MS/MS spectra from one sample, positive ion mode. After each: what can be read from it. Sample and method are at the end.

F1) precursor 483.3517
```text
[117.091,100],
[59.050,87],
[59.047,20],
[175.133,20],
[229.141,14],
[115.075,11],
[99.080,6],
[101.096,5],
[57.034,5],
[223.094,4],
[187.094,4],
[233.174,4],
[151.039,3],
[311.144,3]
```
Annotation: [M+H]+ of C24H50O9; best candidate, uncertain: PPG (8), CC(O)COC(C)COC(C)COC(C)COC(C)COC(C)COC(C)COC(C)CO. Likely class: Organooxygen compounds. RT = 7.2 min.
Ranked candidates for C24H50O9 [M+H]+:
  PPG (8), CC(O)COC(C)COC(C)COC(C)COC(C)COC(C)COC(C)COC(C)CO, p=68%
  other, p=32%
Assigned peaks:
  57.034 C3H5O+
  59.050 C3H7O+
  99.080 C6H11O+
  101.096 C6H13O+
  115.075 C6H11O2+
  117.091 C6H13O2+
  175.133 C9H19O3+

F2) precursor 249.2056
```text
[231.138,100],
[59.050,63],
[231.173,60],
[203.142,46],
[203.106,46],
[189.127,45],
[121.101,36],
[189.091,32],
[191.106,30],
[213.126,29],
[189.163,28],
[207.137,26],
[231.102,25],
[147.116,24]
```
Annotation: Tentative composition C13H29O4+. The call may need more than this one scan. RT = 7.3 min

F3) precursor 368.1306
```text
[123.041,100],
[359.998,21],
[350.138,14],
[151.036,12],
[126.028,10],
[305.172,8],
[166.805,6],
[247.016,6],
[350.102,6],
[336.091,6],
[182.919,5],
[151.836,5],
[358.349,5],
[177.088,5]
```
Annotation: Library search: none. Candidate ion formulas, none certain: C15H23NNaO8+ (39% of fragment height). RT = 7.4 min

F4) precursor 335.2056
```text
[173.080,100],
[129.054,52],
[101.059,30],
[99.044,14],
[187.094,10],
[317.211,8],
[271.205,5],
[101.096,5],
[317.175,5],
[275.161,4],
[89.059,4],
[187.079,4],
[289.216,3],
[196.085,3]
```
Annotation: Ion C16H31O7+, likely [M+H]+ of C16H30O7; structure open. RT = 7.7 min.
Ranked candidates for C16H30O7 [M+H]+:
  6-[2-[2-(2-butoxyethoxy)ethoxy]ethoxy]-6-oxohexanoic acid, CCCCOCCOCCOCCOC(=O)CCCCC(=O)O, p=43%
  6-[2-(4,4-diethoxybutoxy)ethoxy]-6-oxohexanoic acid, CCOC(CCCOCCOC(=O)CCCCC(=O)O)OCC, p=4%
  other, p=53%
Assigned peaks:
  99.044 C5H7O2+
  101.059 C5H9O2+
  101.096 C6H13O+
  129.054 C6H9O3+
  173.080 C8H13O4+

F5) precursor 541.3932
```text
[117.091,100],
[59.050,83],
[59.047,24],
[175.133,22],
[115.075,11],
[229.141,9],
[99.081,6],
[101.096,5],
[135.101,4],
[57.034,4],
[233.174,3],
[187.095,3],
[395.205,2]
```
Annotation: Likely PPG (9), CC(O)COC(C)COC(C)COC(C)COC(C)COC(C)COC(C)COC(C)COC(C)CO (C27H56O10, [M+H]+). Likely class: Organooxygen compounds. RT = 7.8 min.
Ranked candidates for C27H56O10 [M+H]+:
  PPG (9), CC(O)COC(C)COC(C)COC(C)COC(C)COC(C)COC(C)COC(C)COC(C)CO, p=78%
  other, p=22%
Assigned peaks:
  59.050 C3H7O+
  99.081 C6H11O+
  101.096 C6H13O+
  115.075 C6H11O2+
  117.091 C6H13O2+
  135.101 C6H15O3+
  175.133 C9H19O3+

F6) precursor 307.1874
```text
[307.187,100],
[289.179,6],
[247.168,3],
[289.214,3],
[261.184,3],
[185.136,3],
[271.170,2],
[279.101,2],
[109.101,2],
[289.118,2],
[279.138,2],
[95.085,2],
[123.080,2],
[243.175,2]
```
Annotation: The ion is C16H28NaO4+. This scan alone may not settle the call. RT = 8.0 min

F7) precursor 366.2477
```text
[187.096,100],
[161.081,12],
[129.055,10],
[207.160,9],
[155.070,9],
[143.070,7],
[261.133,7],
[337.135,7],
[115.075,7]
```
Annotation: Ion C17H36NO7+, likely [M+NH4]+ of C17H32O7; structure open. RT = 8.2 min.
Assigned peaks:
  115.075 C6H11O2+
  129.055 C6H9O3+
  143.070 C7H11O3+
  155.070 C8H11O3+
  161.081 C7H13O4+
  187.096 C9H15O4+

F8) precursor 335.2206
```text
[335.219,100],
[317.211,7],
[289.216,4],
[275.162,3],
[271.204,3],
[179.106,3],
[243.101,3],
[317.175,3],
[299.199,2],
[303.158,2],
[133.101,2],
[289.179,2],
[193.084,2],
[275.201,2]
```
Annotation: [M+H]+ of C20H30O4; best candidate, uncertain: C=CC1(C)CC(O)C2(CCC3C(C)(C(=O)O)CCCC3(C)C2=O)C1. RT = 8.3 min.
Ranked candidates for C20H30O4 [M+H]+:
  C=CC1(C)CC(O)C2(CCC3C(C)(C(=O)O)CCCC3(C)C2=O)C1, p=55%
  CC1(C(=O)O)CCCC2(C)C3CCC4CC3(CCC12)CC4C(=O)O, p=10%
  Agathic acid, C=C1CCC2C(C)(C(=O)O)CCCC2(C)C1CCC(C)=CC(=O)O, p=9%
  CC(C)C1=CC23CCC4C(C)(C(=O)O)CCCC4(C)C2CC1OO3, p=6%
  other, p=20%
Assigned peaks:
  133.101 C10H13+
  179.106 C11H15O2+
  289.179 C18H25O3+ (C2H6O lost)
  289.216 C19H29O2+ (CH2O2 lost)
  299.199 C20H27O2+ (2 H2O lost)
  317.211 C20H29O3+ (H2O lost)
  335.219 C20H31O4+ (precursor)

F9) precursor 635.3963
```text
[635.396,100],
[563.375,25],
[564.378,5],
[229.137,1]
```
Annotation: Ion C30H60NaO12+, likely [M+Na]+ of C30H60O12; structure open. Another ion of the same compound would help confirm this. RT = 8.3 min.
Assigned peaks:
  563.375 C27H56NaO10+ (C3H4O2 lost)
  635.396 C30H60NaO12+ (precursor)

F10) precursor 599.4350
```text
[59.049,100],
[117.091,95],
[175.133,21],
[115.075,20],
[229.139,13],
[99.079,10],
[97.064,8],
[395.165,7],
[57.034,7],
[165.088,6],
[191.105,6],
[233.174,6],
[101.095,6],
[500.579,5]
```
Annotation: [M+H]+ of C30H62O11; best candidate, uncertain: PPG (10), CC(O)COC(C)COC(C)COC(C)COC(C)COC(C)COC(C)COC(C)COC(C)COC(C)CO. Likely class: Organooxygen compounds. RT = 8.4 min.
Ranked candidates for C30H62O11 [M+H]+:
  PPG (10), CC(O)COC(C)COC(C)COC(C)COC(C)COC(C)COC(C)COC(C)COC(C)COC(C)CO, p=55%
  other, p=45%
Assigned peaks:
  57.034 C3H5O+
  59.049 C3H7O+
  97.064 C6H9O+
  99.079 C6H11O+
  101.095 C6H13O+
  115.075 C6H11O2+
  117.091 C6H13O2+
  175.133 C9H19O3+
  191.105 C12H15O2+
  233.174 C12H25O4+

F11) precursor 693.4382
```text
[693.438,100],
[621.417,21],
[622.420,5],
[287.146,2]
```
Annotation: Ion C33H66NaO13+, likely [M+Na]+ of C33H66O13; structure open. Another ion of the same compound would help confirm this. RT = 8.7 min.
Assigned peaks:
  287.146 C12H24NaO6+
  621.417 C30H62NaO11+ (C3H4O2 lost)
  693.438 C33H66NaO13+ (precursor)

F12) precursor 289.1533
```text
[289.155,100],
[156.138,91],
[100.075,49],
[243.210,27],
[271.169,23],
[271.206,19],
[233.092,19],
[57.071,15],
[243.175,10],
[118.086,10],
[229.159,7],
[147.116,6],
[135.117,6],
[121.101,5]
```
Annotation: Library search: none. Candidate ion formulas, none certain: C16H21N2O3+ (56% of fragment height). Mass differences fit C4H8 to 233.092. By mass alone: 156.138 C9H18NO+, 147.116 C11H15+, 135.117 C10H15+, 121.101 C9H13+, 118.086 C5H12NO2+, 100.075 C5H10NO+. RT = 9.3 min

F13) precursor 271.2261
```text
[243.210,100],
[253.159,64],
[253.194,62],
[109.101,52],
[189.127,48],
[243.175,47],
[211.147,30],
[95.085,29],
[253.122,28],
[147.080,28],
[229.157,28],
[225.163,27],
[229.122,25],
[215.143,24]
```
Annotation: Tentative composition C16H31O3+. This scan alone may not settle the call. RT = 9.4 min

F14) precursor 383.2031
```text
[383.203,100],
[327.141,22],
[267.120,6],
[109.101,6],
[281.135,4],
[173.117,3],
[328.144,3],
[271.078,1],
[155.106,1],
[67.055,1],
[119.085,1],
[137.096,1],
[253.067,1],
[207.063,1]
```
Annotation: Likely Tributyl citrate, CCCCOC(=O)CC(O)(CC(=O)OCCCC)C(=O)OCCCC (C18H32O7, [M+Na]+). RT = 9.7 min.
Ranked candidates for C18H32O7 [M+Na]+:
  Tributyl citrate, CCCCOC(=O)CC(O)(CC(=O)OCCCC)C(=O)OCCCC, p=85%
  tris(2-methylpropyl) 2-hydroxypropane-1,2,3-tricarboxylate, CC(C)COC(=O)CC(O)(CC(=O)OCC(C)C)C(=O)OCC(C)C, p=6%
  other, p=9%
Assigned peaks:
  109.101 C8H13+
  155.106 C9H15O2+
  173.117 C9H17O3+
  267.120 C12H20NaO5+
  271.078 C10H16NaO7+
  281.135 C13H22NaO5+
  327.141 C14H24NaO7+ (C4H8 lost)
  383.203 C18H32NaO7+ (precursor)

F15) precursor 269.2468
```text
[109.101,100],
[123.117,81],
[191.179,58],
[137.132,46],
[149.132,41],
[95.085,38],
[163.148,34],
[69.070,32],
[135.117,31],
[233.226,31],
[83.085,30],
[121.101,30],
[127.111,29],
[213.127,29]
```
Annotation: Ion C17H33O2+, likely [M+H]+ of C17H32O2; structure open. RT = 9.7 min.
Ranked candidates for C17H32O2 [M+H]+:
  CC(O)CC1C(C)(O)CCC2C(C)(C)CCCC21C, p=12%
  CC1CC(C)(C)C2CCC(C)(O)C(CCO)C2(C)C1, p=3%
  other, p=85%
Assigned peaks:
  69.070 C5H9+
  83.085 C6H11+
  95.085 C7H11+
  109.101 C8H13+
  121.101 C9H13+
  123.117 C9H15+
  127.111 C8H15O+
  135.117 C10H15+
  137.132 C10H17+
  191.179 C14H23+ (C3H10O2 lost)
  233.226 C17H29+ (2 H2O lost)

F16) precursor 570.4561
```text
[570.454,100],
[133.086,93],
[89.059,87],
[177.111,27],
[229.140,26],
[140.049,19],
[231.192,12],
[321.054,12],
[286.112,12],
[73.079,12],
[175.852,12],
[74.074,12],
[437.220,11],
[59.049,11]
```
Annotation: The ion is C29H64NO9+. Likely class: Organooxygen compounds. This scan alone may not settle the call. RT = 10.3 min.
Assigned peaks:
  59.049 C3H7O+
  89.059 C4H9O2+
  133.086 C6H13O3+
  177.111 C8H17O4+
  570.454 C29H64NO9+ (precursor)

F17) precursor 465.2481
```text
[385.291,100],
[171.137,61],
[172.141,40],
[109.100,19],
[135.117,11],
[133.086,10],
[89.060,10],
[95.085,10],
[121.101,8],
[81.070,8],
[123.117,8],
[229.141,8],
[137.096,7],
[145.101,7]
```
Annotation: Tentative composition C25H37O8+. This scan alone may not settle the call. RT = 10.5 min

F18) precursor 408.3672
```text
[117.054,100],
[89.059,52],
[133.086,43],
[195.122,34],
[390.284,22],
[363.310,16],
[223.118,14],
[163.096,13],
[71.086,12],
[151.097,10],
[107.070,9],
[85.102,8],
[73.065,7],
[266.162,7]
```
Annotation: Ion C22H50NO5+, likely [M+NH4]+ of C22H46O5; structure open. Likely class: Organooxygen compounds. RT = 10.6 min.
Ranked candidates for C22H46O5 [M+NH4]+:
  2-[2-[2-(2-tetradecoxyethoxy)ethoxy]ethoxy]ethanol, CCCCCCCCCCCCCCOCCOCCOCCOCCO, p=49%
  other, p=51%
Assigned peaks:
  71.086 C5H11+
  73.065 C4H9O+
  85.102 C6H13+
  107.070 C4H11O3+
  117.054 C5H9O3+
  163.096 C7H15O4+
  195.122 C8H19O5+
  363.310 C20H43O5+ (C2H7N lost)

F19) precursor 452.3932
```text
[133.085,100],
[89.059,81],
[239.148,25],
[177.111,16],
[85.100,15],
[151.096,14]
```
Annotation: Likely CCCCCCCCCCCCCCOCCOCCOCCOCCOCCO or a close isomer (C24H50O6, [M+NH4]+). Likely class: Organooxygen compounds. RT = 10.7 min.
Ranked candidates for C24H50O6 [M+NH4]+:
  CCCCCCCCCCCCCCOCCOCCOCCOCCOCCO, p=73%
  other, p=27%
Assigned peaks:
  85.100 C6H13+
  151.096 C6H15O4+
  239.148 C10H23O6+

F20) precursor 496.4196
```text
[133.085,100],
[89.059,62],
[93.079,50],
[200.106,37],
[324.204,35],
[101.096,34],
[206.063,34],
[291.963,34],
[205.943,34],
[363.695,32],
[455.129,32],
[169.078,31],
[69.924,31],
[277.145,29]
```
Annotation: Tentative composition C26H58NO7+. This scan alone may not settle the call. RT = 10.8 min

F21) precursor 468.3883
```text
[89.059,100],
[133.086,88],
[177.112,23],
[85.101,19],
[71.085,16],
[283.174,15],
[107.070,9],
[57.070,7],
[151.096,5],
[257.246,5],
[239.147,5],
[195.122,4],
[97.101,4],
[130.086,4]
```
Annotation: Tentatively Hexaethylene glycol monododecyl ether, CCCCCCCCCCCCOCCOCCOCCOCCOCCOCCO or a related isomer (C24H50O7, [M+NH4]+). Likely class: Organooxygen compounds. RT = 10.8 min.
Ranked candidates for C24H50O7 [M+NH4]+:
  Hexaethylene glycol monododecyl ether, CCCCCCCCCCCCOCCOCCOCCOCCOCCOCCO, p=56%
  other, p=44%
Assigned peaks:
  57.070 C4H9+
  71.085 C5H11+
  85.101 C6H13+
  97.101 C7H13+
  107.070 C4H11O3+
  151.096 C6H15O4+
  195.122 C8H19O5+
  239.147 C10H23O6+
  283.174 C12H27O7+

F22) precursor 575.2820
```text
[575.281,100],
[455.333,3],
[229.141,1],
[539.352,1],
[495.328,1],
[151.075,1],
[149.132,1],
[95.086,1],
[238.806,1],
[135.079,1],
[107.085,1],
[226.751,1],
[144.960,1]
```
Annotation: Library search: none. No confident formula. By mass alone: 151.075 C9H11O2+, 149.132 C11H17+, 107.085 C8H11+. RT = 10.8 min

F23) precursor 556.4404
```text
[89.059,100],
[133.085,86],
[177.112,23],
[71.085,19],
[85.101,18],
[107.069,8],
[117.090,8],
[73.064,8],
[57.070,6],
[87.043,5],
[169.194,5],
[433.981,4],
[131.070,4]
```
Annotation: Likely Octaethylene glycol monododecyl ether, CCCCCCCCCCCCOCCOCCOCCOCCOCCOCCOCCOCCO or a close isomer (C28H58O9, [M+NH4]+). RT = 10.9 min.
Ranked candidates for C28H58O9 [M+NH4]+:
  Octaethylene glycol monododecyl ether, CCCCCCCCCCCCOCCOCCOCCOCCOCCOCCOCCOCCO, p=74%
  other, p=26%
Assigned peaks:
  57.070 C4H9+
  71.085 C5H11+
  73.064 C4H9O+
  85.101 C6H13+
  87.043 C4H7O2+
  89.059 C4H9O2+
  107.069 C4H11O3+
  117.090 C6H13O2+
  133.085 C6H13O3+
  169.194 C12H25+
  177.112 C8H17O4+

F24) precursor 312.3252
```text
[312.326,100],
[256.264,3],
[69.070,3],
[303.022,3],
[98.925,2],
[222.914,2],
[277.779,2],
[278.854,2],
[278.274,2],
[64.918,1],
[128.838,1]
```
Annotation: Tentative composition C20H42NO+. This scan alone may not settle the call. RT = 11.3 min

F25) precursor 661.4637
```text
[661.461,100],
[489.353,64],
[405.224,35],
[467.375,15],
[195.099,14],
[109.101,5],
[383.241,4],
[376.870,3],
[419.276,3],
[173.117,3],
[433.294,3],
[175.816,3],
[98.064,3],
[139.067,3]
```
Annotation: Tentative composition C37H66NaO8+. RT = 11.7 min.
Assigned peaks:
  109.101 C8H13+
  173.117 C9H17O3+
  195.099 C9H16NaO3+
  383.241 C21H35O6+
  405.224 C21H34NaO6+
  419.276 C23H40NaO5+
  433.294 C26H41O5+
  489.353 C28H50NaO5+
  661.461 C37H66NaO8+ (precursor)

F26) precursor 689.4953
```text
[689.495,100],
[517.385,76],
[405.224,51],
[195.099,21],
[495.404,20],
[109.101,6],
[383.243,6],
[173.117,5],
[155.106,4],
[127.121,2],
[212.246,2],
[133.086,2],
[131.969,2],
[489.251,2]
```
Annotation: Tentative composition C39H70NaO8+. RT = 12.2 min.
Assigned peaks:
  109.101 C8H13+
  155.106 C9H15O2+
  173.117 C9H17O3+
  195.099 C9H16NaO3+
  405.224 C21H34NaO6+
  495.404 C30H55O5+
  517.385 C30H54NaO5+
  689.495 C39H70NaO8+ (precursor)

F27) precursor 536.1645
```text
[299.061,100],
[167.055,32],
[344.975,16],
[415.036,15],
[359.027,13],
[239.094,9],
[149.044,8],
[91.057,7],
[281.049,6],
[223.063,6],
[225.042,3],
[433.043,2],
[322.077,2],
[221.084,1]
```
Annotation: Reads as siloxane background ion. RT = 12.7 min

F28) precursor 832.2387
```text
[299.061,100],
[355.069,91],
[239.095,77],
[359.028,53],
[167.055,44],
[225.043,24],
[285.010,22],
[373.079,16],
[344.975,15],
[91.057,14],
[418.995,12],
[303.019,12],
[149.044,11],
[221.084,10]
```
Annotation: Reads as siloxane background ion. RT = 13.4 min

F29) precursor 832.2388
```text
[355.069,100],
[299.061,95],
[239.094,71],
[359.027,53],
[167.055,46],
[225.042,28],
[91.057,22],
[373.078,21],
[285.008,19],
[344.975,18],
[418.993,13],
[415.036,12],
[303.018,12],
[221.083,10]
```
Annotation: Reads as siloxane background ion. RT = 13.4 min

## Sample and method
Source given for the study: environmental samples
Mass spectrometer: LTQ Orbitrap Elite
This injection: material: sea spray aerosol on filter
Dataset: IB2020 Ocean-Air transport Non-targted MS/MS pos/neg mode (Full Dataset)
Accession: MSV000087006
